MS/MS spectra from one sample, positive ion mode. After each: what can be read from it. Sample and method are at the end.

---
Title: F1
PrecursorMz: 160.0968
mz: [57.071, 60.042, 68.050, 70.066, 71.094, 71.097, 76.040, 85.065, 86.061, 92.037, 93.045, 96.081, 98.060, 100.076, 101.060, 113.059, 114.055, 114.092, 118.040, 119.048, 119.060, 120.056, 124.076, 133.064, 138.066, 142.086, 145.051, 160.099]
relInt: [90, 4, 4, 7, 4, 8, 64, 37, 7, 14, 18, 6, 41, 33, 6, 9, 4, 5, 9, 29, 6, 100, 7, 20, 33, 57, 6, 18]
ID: Likely formula C7H13NO3 ([M+H]+, ion C7H14NO3+). (p = 0.98). RT = 11.8 min.
Peaks:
57.071 C4H9+ loss of C3H5NO3
70.066 C4H8N+ loss of C3H6O3
76.040 C2H6NO2+ loss of C5H8O
85.065 C5H9O+ loss of C2H5NO2
86.061 C4H8NO+ loss of C3H6O2
96.081 C6H10N+ loss of CH2O2 + H2O
98.060 C5H8NO+ loss of C2H6O2
100.076 C5H10NO+ loss of C2H4O2
101.060 C5H9O2+ loss of C2H5NO
113.059 C6H9O2+ loss of CH5NO
114.055 C5H8NO2+ loss of C2H6O
114.092 C6H12NO+ loss of CH2O2
124.076 C7H10NO+ loss of 2 H2O
142.086 C7H12NO2+ loss of H2O

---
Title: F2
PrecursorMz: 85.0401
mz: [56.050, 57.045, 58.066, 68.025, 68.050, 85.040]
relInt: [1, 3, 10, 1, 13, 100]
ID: Ion formula probably C3H5N2O+. This scan alone may not settle the call. RT = 11.5 min

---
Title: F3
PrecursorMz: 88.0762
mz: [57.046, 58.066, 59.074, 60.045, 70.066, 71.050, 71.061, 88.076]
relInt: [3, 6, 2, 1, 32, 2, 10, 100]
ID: Likely formula C4H9NO ([M+H]+, ion C4H10NO+). (p = 0.86). RT = 11.4 min.
Candidates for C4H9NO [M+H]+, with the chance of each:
3-iminobutan-2-ol, CC(=N)C(C)O, p=6%
4-iminobutan-2-ol, CC(O)CC=N, p=6%
4-iminobutan-1-ol, N=CCCCO, p=5%
none of these, p=83%
Peaks:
58.066 C3H8N+ loss of CH2O
60.045 C2H6NO+ loss of C2H4
70.066 C4H8N+ loss of H2O
71.050 C4H7O+ loss of NH3
88.076 precursor

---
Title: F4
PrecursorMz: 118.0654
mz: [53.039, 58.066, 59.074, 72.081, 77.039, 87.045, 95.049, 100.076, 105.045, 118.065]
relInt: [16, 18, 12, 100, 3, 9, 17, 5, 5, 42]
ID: Ion formula C8H8N+; adduct and structure open. RT = 11.8 min

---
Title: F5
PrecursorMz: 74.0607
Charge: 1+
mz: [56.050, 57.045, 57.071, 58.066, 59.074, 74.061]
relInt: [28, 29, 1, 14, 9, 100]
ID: Likely formula C3H7NO ([M+H]+, ion C3H8NO+). RT = 11.5 min

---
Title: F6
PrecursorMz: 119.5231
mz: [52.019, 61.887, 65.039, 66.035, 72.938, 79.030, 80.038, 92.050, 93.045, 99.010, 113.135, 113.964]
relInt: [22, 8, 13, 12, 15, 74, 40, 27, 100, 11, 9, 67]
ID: No confident formula. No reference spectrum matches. RT = 11.9 min

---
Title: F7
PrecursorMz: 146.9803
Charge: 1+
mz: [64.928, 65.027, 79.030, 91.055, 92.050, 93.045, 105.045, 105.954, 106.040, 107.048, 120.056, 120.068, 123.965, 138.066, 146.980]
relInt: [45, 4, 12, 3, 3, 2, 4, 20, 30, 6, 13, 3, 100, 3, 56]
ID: Reads as magnesium adduct ion (MgC2H4N2O2Cl+). (p = 0.69). RT = 11.6 min

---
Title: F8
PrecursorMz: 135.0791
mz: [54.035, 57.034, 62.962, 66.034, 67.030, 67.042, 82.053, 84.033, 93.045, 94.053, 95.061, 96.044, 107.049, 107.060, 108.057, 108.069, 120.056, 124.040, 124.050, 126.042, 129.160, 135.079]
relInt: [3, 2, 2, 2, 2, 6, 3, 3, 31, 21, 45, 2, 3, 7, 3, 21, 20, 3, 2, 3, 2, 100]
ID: Losses from the precursor: HCN to 108.069. Fragments with one fitting formula: 107.060 C6H7N2+, 95.061 C5H7N2+, 67.030 C3H3N2+, 66.034 C4H4N+, 57.034 C3H5O+. No confident formula. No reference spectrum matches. RT = 11.7 min

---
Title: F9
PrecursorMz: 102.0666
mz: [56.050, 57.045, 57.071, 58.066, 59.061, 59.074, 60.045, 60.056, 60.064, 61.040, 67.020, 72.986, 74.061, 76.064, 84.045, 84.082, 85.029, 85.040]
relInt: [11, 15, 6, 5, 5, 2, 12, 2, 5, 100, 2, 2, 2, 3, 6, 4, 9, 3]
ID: Ion formula probably C3H8N3O+. (p = 0.84). RT = 11.4 min.
Peaks:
57.045 C2H5N2+ loss of CH3NO
59.061 C2H7N2+ loss of HNCO
60.045 C2H6NO+ loss of CH2N2

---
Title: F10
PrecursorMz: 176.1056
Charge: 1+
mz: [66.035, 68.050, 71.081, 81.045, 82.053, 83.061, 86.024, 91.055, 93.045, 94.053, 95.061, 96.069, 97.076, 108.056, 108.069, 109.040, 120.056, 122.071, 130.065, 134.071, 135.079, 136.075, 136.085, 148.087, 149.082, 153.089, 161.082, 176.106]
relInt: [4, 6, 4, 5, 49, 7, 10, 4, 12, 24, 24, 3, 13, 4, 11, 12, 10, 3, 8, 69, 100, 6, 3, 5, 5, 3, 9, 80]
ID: Fragments with one fitting formula: 130.065 C9H8N+, 68.050 C4H6N+. No confident formula. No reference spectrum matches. RT = 11.7 min

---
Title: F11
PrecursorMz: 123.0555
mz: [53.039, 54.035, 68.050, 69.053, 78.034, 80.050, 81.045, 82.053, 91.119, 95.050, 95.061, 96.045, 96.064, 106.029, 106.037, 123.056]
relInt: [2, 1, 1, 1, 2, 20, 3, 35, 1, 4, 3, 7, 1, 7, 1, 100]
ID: Likely Nicotinamide, NC(=O)c1cccnc1 (C6H6N2O, [M+H]+). Likely class: Pyridines and derivatives. (p = 0.90). RT = 11.9 min.
Candidates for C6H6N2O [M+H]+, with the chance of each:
Nicotinamide, NC(=O)c1cccnc1, p=90%
none of these, p=10%
Peaks:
53.039 C4H5+ loss of C2H2N2O
54.035 C3H4N+ loss of C3H3NO
78.034 C5H4N+ loss of CH3NO
80.050 C5H6N+ loss of HNCO
81.045 C4H5N2+ loss of C2H2O
95.061 C5H7N2+ loss of CO
96.045 C5H6NO+ loss of HCN
106.029 C6H4NO+ loss of NH3
123.056 precursor

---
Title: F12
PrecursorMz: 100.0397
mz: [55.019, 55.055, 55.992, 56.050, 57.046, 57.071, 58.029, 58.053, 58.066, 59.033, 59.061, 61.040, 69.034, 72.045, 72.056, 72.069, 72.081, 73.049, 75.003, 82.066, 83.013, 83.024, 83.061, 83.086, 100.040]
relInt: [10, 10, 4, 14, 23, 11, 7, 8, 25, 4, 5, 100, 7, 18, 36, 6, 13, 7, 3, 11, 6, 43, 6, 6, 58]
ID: Ion formula probably C4H6NO2+. The call may need more than this one scan. RT = 11.8 min

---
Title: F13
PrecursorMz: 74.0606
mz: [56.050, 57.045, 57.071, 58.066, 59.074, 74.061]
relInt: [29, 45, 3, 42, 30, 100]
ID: Likely formula C3H7NO ([M+H]+, ion C3H8NO+). RT = 11.7 min

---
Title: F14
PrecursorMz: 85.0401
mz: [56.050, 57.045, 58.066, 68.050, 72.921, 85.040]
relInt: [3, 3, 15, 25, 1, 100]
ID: Ion formula probably C3H5N2O+. This scan alone may not settle the call. RT = 11.8 min

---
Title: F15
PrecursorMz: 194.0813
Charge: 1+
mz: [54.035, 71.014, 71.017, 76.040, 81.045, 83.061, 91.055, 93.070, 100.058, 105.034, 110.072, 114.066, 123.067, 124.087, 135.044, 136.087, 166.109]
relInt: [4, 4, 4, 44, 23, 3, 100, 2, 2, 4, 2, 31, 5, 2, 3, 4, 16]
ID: Likely Phenylacetylglycine, O=C(O)CNC(=O)Cc1ccccc1 (C10H11NO3, [M+H]+). Likely class: Carboxylic acids and derivatives. (p = 0.75). RT = 11.5 min.
Candidates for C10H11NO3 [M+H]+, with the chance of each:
Phenylacetylglycine, O=C(O)CNC(=O)Cc1ccccc1, p=75%
none of these, p=25%
Peaks:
76.040 C2H6NO2+ loss of C8H6O
91.055 C7H7+ benzyl/tropylium

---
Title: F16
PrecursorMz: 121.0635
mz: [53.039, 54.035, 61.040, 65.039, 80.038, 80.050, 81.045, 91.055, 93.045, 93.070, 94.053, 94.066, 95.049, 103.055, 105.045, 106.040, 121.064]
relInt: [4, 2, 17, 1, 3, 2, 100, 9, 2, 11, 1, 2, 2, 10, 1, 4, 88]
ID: Fragments with one fitting formula: 103.055 C8H7+, 93.070 C7H9+, 91.055 C7H7+, 81.045 C4H5N2+. No confident formula. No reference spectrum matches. RT = 11.5 min

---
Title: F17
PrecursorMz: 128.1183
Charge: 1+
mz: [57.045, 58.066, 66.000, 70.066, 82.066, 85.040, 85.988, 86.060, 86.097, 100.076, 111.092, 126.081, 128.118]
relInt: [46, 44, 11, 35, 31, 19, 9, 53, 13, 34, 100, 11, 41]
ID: Likely formula C6H13N3 ([M+H]+, ion C6H14N3+). (p = 0.73). RT = 11.9 min.
Peaks:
57.045 C2H5N2+ loss of C4H9N
58.066 C3H8N+ loss of C3H6N2
70.066 C4H8N+ loss of C2H6N2
82.066 C5H8N+ loss of CH6N2
86.097 C5H12N+ loss of CH2N2
111.092 C6H11N2+ loss of NH3
128.118 precursor

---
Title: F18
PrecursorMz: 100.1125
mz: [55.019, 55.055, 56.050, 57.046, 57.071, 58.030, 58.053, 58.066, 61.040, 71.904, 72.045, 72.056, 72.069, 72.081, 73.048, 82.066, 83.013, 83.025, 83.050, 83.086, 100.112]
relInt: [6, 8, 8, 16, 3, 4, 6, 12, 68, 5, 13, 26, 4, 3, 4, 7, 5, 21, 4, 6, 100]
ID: Ion formula probably C6H14N+. The call may need more than this one scan. RT = 11.4 min

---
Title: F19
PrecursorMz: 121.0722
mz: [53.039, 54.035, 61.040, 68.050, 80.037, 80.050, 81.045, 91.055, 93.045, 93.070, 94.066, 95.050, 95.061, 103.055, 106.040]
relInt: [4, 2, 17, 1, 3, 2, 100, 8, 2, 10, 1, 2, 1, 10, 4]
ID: No confident formula. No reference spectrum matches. RT = 11.6 min

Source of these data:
Mass spectrometer: Q Exactive Plus
This injection: method: positive mode, Q Exactive Plus; material: carnitine standard; run type: standard
Title: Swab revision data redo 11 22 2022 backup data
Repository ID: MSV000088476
